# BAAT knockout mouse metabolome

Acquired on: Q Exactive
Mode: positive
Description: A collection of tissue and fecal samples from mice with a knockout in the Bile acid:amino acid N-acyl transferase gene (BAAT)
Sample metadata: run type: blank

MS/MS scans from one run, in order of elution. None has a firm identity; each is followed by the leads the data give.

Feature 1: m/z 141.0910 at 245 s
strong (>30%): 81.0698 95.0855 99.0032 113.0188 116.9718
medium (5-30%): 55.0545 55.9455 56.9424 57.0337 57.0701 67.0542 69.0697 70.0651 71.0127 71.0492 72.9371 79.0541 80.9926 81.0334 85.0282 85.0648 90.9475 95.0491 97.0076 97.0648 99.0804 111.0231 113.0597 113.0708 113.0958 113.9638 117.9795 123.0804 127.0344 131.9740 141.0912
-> Ion C8H13O2+, likely [M+H]+ of C8H12O2; structure open. Estimated probability 0.77.
Annotated peaks: 55.0545 = C4H7+ (C4H6O2 lost) | 57.0337 = C3H5O+ (C5H8O lost) | 57.0701 = C4H9+ (C4H4O2 lost) | 67.0542 = C5H7+ (C3H6O2 lost) | 69.0697 = C5H9+ (C3H4O2 lost) | 71.0127 = C3H3O2+ (C5H10 lost) | 71.0492 = C4H7O+ (C4H6O lost) | 79.0541 = C6H7+ (C2H6O2 lost) | 81.0334 = C5H5O+ (C3H8O lost) | 81.0698 = C6H9+ (C2H4O2 lost) | 85.0282 = C4H5O2+ (C4H8 lost) | 85.0648 = C5H9O+ (C3H4O lost) | 95.0491 = C6H7O+ (C2H6O lost) | 95.0855 = C7H11+ (CH2O2 lost) | 97.0648 = C6H9O+ (C2H4O lost) | 99.0804 = C6H11O+ (C2H2O lost) | 113.0597 = C6H9O2+ (C2H4 lost) | 113.0958 = C7H13O+ (CO lost) | 123.0804 = C8H11O+ (H2O lost) | 141.0912 = precursor

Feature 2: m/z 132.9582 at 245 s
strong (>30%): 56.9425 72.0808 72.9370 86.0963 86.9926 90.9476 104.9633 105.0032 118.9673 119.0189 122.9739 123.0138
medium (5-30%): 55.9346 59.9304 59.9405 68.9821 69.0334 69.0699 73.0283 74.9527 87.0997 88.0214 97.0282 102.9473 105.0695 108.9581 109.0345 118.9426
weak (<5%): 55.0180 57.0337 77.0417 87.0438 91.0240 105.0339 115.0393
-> Likely inorganic or metal-containing ion. Estimated probability 0.80.

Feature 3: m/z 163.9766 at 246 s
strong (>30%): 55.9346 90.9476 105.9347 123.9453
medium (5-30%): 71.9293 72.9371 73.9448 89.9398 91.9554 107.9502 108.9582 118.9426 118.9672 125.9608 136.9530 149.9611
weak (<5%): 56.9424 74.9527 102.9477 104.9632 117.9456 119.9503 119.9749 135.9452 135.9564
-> Likely inorganic or metal-containing ion. Estimated probability 0.80.
